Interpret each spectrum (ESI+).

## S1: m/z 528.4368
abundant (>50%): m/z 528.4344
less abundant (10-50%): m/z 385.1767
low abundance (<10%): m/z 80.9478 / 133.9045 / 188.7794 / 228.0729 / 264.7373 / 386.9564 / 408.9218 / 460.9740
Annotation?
Best ion formula, uncertain: C32H59NNaO3+. Another ion of the same compound would help confirm this. RT 11.7 min.

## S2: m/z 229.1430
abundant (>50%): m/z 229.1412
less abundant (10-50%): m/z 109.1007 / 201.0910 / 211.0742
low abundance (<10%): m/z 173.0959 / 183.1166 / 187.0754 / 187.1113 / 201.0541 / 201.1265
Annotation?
Best ion formula, uncertain: C12H21O4+. This scan alone may not settle the call. RT 6.0 min.

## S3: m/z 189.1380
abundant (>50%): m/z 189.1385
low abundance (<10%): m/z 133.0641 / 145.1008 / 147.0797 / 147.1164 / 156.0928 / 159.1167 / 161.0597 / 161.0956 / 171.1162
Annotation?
By mass alone: 147.1164 C11H15+, 145.1008 C11H13+. No confident formula. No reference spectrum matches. RT 3.7 min.

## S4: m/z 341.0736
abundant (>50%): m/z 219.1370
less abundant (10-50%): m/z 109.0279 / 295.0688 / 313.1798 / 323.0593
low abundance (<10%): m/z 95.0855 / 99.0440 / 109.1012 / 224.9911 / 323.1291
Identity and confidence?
Neutral losses: CH2O2 to 295.0688. By mass alone: 109.0279 C6H5O2+, 99.0440 C5H7O2+, 95.0855 C7H11+. No confident formula. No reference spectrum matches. RT 6.9 min.

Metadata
Source given for the study: environmental samples
MS platform: LTQ Orbitrap Elite
Material: sea spray aerosol on filter
Title: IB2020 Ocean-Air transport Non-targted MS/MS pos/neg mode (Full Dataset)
